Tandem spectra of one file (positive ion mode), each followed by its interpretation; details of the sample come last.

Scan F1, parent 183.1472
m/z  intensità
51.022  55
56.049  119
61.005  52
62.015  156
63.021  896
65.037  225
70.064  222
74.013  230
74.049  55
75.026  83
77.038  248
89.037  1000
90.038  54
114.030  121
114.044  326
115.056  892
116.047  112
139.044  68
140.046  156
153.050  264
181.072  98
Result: C10H19N2O+; most likely C10H18N2O as [M+H]+. No structure assigned. This scan alone may not settle the call. Retention time: 1.2 min.
Fragment ions: 89.037 = C7H5+ loss of C3H14N2O; 77.038 = C6H5+ loss of C4H14N2O; 70.064 = C4H8N+ loss of C6H11NO; 65.037 = C5H5+ loss of C5H14N2O; 63.021 = C5H3+ loss of C5H16N2O; 56.049 = C3H6N+ loss of C7H13NO; 51.022 = C4H3+ loss of C6H16N2O

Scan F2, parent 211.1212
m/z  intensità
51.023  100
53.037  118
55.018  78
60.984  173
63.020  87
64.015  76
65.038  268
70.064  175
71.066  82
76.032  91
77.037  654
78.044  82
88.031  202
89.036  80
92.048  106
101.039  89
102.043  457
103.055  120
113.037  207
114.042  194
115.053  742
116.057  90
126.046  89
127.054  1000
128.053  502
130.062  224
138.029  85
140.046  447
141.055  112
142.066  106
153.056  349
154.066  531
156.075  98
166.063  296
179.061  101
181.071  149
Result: C14H15N2+; most likely C14H14N2 as [M+H]+. No structure assigned. This scan alone may not settle the call. Retention time: 1.4 min.
Fragment ions: 166.063 = C12H8N+ loss of C2H7N; 142.066 = C10H8N+ loss of C4H7N; 127.054 = C10H7+ loss of C4H8N2; 115.053 = C9H7+ loss of C5H8N2; 113.037 = C9H5+ loss of C5H10N2; 103.055 = C8H7+ loss of C6H8N2; 101.039 = C8H5+ loss of C6H10N2; 92.048 = C6H6N+ loss of C8H9N; 77.037 = C6H5+ loss of C8H10N2; 70.064 = C4H8N+ loss of C10H7N; 65.038 = C5H5+ loss of C9H10N2; 53.037 = C4H5+ loss of C10H10N2; 51.023 = C4H3+ loss of C10H12N2
Candidates for C14H14N2 [M+H]+, with the chance of each: 1-propyl-9H-pyrido[3,4-b]indole, CCCc1nccc2c1[nH]c1ccccc12 (37%); something else (63%)

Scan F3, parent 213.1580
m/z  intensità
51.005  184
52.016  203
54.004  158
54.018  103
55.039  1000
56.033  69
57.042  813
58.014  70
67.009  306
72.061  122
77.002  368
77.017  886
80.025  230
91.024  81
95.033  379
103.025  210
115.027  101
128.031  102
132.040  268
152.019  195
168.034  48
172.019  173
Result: Ion formula probably C11H21N2O2+. This scan alone may not settle the call. Much of the strong signal is not assigned to this ion. Retention time: 1.3 min.

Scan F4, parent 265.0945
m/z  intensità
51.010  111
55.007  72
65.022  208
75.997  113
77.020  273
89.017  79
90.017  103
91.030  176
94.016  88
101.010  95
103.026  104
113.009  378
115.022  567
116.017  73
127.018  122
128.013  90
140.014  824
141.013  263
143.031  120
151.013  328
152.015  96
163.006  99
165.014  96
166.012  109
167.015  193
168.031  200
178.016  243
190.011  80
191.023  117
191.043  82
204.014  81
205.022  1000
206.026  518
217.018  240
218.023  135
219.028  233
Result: Ion formula probably C16H13N2O2+. This scan alone may not settle the call. Much of the strong signal is not assigned to this ion. Retention time: 1.3 min.

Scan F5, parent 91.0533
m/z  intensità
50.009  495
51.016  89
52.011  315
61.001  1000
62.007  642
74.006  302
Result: Ion formula probably C7H7+. This scan alone may not settle the call. Much of the strong signal is not assigned to this ion. Retention time: 1.2 min.

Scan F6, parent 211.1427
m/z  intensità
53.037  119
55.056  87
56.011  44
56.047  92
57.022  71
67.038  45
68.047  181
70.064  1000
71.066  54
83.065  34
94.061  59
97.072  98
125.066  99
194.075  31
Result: C11H19N2O2+; most likely C11H18N2O2 as [M+H]+. No structure assigned. This scan alone may not settle the call. Retention time: 1.2 min.
Fragment ions: 70.064 = C4H8N+ loss of C7H11NO2; 53.037 = C4H5+ loss of C7H14N2O2
Candidates for C11H18N2O2 [M+H]+, with the chance of each: Cyclo(proline-leucine), CC(C)CC1NC(=O)C2CCCN2C1=O (47%); something else (53%)

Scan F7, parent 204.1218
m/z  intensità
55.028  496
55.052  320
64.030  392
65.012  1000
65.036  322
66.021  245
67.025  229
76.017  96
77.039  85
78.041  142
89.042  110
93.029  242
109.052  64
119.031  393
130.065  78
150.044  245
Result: Ion formula probably C10H14N5+. This scan alone may not settle the call. Retention time: 1.2 min.
Fragment ions: 109.052 = C4H5N4+ loss of C6H9N; 77.039 = C6H5+ loss of C4H9N5; 65.012 = C3HN2+ loss of C7H13N3; 55.052 = C4H7+ loss of C6H7N5; 55.028 = C2H3N2+ loss of C8H11N3
Candidates for C10H13N5 [M+H]+, with the chance of each: 3-(3-methylbut-2-enyl)-9H-purin-6-imine, CC(C)=CCn1cnc(=N)c2nc[nH]c21 (8%); 9-(3-methylbut-2-enyl)purin-6-amine, CC(C)=CCn1cnc2c(N)ncnc21 (3%); something else (89%)

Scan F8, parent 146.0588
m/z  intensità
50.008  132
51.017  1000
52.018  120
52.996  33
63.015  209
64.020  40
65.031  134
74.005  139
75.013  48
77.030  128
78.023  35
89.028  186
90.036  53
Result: The ion is C9H8NO+. Much of the strong signal is not assigned to this ion. Retention time: 1.1 min.

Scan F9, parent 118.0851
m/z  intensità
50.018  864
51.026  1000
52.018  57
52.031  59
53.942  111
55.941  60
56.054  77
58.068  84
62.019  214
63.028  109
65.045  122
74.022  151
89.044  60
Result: The ion is C5H12NO2+. This scan alone may not settle the call. Much of the strong signal is not assigned to this ion. Retention time: 1.3 min.

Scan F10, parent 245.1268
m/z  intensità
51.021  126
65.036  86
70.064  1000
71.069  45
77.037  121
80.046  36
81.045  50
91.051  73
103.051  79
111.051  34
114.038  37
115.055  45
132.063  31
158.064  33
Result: [M+H]+ of C14H16N2O2; a weak lead is cyclo(L-Phe-D-Pro), O=C1NC(Cc2ccccc2)C(=O)N2CCCC12 or something close to it. Retention time: 1.3 min.
Fragment ions: 115.055 = C9H7+ loss of C5H10N2O2; 103.051 = C3H7N2O2+ loss of C11H10; 91.051 = C2H7N2O2+ loss of C12H10; 81.045 = C4H5N2+ loss of C10H12O2; 77.037 = C6H5+ loss of C8H12N2O2; 70.064 = C4H8N+ loss of C10H9NO2; 51.021 = C4H3+ loss of C10H14N2O2
Candidates for C14H16N2O2 [M+H]+, with the chance of each: cyclo(L-Phe-D-Pro), O=C1NC(Cc2ccccc2)C(=O)N2CCCC12 (69%); something else (31%)

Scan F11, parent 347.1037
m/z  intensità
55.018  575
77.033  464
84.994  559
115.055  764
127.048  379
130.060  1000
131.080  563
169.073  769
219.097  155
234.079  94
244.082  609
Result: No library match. No formula scored well. Low-mass fragments fit 131.080 C5H11N2O2+, 55.018 C3H3O+. Retention time: 1.3 min.

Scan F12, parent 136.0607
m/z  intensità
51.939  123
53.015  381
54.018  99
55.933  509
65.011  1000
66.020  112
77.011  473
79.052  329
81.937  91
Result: The ion is C5H6N5+. This scan alone may not settle the call. Much of the strong signal is not assigned to this ion. Retention time: 1.2 min.

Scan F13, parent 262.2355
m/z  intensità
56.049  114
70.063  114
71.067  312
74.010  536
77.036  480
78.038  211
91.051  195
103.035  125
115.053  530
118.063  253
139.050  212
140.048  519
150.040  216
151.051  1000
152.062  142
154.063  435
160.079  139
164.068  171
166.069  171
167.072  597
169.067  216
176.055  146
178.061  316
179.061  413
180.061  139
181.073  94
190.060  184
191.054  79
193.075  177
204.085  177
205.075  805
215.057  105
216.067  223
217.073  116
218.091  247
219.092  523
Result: Ion formula probably C14H32NO3+. This scan alone may not settle the call. Much of the strong signal is not assigned to this ion. Retention time: 1.5 min.

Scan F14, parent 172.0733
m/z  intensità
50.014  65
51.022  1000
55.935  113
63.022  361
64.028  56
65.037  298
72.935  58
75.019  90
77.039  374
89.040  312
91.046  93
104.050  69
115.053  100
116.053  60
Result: Ion formula probably C11H10NO+. Retention time: 1.3 min.
Fragment ions: 115.053 = C9H7+ loss of C2H3NO; 104.050 = C7H6N+ loss of C4H4O; 89.040 = C7H5+ loss of C4H5NO; 77.039 = C6H5+ loss of C5H5NO; 65.037 = C5H5+ loss of C6H5NO; 63.022 = C5H3+ loss of C6H7NO; 51.022 = C4H3+ loss of C7H7NO

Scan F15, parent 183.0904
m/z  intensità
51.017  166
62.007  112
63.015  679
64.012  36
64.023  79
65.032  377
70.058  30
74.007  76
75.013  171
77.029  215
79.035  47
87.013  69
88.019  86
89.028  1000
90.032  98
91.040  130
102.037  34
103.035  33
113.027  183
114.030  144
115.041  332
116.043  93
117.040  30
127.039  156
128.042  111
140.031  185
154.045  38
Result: Ion formula probably C12H11N2+. This scan alone may not settle the call. Much of the strong signal is not assigned to this ion. Retention time: 1.2 min.

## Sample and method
Sample origin: Antarctic bacteria
Acquired on: Agilent QTOF
Sample: medium: M2
Dataset: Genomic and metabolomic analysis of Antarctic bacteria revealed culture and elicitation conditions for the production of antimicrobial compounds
